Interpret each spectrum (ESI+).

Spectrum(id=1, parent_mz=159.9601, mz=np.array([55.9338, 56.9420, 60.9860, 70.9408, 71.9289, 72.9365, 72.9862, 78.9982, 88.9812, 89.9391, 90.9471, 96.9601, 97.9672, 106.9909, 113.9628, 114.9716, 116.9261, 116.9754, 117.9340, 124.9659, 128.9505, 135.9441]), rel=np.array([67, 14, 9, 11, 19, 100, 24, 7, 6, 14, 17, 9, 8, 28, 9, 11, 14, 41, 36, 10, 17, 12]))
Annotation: Likely inorganic or metal-containing ion. Estimated probability 0.80. Eluted at 16.5 min.

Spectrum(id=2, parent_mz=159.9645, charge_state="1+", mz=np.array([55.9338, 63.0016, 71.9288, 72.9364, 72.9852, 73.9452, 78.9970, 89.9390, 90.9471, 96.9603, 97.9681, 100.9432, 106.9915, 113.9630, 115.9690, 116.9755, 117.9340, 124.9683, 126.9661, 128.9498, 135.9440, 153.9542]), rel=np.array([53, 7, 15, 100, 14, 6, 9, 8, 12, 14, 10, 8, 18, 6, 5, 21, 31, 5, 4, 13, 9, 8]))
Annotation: Likely inorganic or metal-containing ion. Estimated probability 0.80. Eluted at 16.3 min.

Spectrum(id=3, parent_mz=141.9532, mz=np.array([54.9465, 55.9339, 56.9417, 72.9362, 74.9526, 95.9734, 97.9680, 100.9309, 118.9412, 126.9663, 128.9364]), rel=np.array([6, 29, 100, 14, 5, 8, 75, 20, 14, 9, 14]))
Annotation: Likely inorganic or metal-containing ion. Estimated probability 0.80. Eluted at 16.3 min.

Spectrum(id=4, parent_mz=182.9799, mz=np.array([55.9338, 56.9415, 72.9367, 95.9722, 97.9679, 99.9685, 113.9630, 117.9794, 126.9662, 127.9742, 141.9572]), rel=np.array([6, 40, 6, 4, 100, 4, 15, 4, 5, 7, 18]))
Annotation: Likely inorganic or metal-containing ion. Estimated probability 0.80. Eluted at 16.4 min.

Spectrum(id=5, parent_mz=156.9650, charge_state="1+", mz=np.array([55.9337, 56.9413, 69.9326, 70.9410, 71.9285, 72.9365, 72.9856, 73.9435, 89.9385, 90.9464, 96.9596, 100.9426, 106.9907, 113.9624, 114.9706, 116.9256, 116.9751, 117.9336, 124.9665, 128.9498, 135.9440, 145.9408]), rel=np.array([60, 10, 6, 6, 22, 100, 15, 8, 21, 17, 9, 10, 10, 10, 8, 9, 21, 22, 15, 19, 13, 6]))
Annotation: Likely inorganic or metal-containing ion. Estimated probability 0.80. Eluted at 15.7 min.

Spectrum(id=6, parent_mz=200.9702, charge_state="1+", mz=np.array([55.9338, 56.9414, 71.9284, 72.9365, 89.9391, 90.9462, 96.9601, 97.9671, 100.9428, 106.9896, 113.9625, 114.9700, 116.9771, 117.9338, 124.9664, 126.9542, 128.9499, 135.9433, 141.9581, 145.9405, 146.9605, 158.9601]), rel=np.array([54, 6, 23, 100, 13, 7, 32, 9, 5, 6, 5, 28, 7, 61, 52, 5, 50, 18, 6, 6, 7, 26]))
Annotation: Likely iron adduct ion: FeC5H7NO4+. Estimated probability 0.94. Eluted at 16.3 min.

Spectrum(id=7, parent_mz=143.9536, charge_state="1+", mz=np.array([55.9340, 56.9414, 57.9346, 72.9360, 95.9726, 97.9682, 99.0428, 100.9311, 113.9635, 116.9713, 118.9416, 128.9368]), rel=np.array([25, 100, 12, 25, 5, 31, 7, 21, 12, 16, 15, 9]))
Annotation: Likely inorganic or metal-containing ion. Estimated probability 0.80. Eluted at 16.2 min.

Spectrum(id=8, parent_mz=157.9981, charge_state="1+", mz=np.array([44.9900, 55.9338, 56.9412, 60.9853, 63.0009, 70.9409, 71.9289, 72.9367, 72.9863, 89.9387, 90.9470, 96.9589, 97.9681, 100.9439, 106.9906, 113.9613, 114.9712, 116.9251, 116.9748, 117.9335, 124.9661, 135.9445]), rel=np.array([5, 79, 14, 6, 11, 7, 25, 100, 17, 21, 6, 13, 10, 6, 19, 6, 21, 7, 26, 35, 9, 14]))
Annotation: Likely inorganic or metal-containing ion. Estimated probability 0.80. Eluted at 16.0 min.

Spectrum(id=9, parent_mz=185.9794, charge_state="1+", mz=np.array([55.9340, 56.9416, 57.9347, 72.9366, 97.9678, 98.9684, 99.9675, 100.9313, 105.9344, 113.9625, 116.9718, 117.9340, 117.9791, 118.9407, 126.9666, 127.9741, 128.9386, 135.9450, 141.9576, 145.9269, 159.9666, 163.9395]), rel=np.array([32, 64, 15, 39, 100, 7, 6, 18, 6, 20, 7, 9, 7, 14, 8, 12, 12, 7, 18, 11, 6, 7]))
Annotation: Likely inorganic or metal-containing ion. Estimated probability 0.80. Eluted at 16.8 min.

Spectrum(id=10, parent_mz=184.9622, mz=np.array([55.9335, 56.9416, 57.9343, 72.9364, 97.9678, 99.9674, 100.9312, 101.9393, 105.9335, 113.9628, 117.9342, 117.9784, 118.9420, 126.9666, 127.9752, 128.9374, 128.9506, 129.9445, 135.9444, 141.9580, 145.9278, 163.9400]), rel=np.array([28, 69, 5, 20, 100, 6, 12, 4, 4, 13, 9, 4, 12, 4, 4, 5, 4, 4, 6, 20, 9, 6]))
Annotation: Likely inorganic or metal-containing ion. Estimated probability 0.80. Eluted at 16.1 min.

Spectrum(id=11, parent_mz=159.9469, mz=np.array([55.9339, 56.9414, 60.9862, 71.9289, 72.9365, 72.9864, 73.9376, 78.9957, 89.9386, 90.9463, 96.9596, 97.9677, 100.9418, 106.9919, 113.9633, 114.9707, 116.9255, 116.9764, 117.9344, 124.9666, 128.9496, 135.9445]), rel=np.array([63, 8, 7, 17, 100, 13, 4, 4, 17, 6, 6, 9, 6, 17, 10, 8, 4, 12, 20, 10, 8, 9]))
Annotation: Likely inorganic or metal-containing ion. Estimated probability 0.80. Eluted at 15.9 min.

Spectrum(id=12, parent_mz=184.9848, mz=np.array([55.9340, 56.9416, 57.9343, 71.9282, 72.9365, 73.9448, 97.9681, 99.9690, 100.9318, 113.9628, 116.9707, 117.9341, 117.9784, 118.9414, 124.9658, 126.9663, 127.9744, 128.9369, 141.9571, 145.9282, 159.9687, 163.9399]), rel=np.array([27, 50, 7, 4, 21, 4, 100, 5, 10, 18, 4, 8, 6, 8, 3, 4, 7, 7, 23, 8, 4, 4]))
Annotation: Likely inorganic or metal-containing ion. Estimated probability 0.80. Eluted at 17.3 min.

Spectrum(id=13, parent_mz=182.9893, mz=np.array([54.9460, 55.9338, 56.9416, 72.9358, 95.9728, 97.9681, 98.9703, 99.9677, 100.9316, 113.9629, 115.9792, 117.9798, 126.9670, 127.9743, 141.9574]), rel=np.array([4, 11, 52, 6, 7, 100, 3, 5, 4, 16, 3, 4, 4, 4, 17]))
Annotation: Likely inorganic or metal-containing ion. Estimated probability 0.80. Eluted at 16.4 min.

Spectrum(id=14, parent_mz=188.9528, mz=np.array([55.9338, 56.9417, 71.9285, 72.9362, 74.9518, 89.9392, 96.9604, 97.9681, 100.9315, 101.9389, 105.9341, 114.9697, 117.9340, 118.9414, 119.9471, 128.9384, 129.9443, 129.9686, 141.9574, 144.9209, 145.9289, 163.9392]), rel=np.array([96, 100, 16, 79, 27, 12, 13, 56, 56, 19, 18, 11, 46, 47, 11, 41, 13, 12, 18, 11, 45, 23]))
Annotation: Likely inorganic or metal-containing ion. Estimated probability 0.65. Eluted at 15.8 min.

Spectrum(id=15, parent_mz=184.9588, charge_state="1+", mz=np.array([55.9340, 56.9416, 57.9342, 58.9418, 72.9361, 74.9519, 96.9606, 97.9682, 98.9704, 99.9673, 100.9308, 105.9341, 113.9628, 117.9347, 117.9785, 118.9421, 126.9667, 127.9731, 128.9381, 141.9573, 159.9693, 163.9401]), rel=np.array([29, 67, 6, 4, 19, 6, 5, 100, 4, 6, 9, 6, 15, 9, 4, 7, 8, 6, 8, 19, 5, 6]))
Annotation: Likely inorganic or metal-containing ion. Estimated probability 0.80. Eluted at 17.0 min.

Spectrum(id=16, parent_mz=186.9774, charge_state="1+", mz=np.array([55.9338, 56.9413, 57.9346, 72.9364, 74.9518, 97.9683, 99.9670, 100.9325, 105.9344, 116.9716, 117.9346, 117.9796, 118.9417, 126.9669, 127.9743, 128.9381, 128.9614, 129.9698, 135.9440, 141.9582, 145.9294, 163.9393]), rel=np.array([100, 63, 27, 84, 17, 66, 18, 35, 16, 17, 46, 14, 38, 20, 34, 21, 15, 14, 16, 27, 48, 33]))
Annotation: Likely inorganic or metal-containing ion. Estimated probability 0.80. Eluted at 16.3 min.

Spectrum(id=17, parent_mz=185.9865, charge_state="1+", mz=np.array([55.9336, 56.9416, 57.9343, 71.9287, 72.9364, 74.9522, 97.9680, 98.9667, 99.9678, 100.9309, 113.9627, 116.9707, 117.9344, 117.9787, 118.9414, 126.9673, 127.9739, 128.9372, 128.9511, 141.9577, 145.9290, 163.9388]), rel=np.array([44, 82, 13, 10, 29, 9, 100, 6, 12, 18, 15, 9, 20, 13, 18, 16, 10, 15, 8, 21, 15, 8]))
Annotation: Likely inorganic or metal-containing ion. Estimated probability 0.80. Eluted at 16.2 min.

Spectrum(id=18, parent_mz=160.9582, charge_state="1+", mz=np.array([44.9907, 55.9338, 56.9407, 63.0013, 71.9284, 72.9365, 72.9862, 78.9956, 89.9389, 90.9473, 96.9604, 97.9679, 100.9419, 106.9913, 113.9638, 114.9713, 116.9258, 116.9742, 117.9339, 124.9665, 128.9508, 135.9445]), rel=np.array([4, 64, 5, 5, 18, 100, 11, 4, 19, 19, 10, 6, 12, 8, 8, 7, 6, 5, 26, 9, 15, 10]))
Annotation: Likely inorganic or metal-containing ion. Estimated probability 0.80. Eluted at 15.7 min.

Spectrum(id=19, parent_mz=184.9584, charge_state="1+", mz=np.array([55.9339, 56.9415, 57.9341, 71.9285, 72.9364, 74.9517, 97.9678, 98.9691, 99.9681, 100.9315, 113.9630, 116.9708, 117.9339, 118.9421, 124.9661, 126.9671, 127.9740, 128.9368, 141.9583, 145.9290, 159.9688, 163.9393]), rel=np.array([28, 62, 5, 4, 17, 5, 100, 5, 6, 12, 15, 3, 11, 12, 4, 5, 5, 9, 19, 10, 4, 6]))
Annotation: Likely inorganic or metal-containing ion. Estimated probability 0.80. Eluted at 15.7 min.

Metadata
Sample origin: Mus musculus
Acquired on: impact II
Run details: method: reversed-phase C18, positive mode, Impact II QTOF; material: lung
Title: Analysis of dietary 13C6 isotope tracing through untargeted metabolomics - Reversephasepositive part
Tags: Kidney
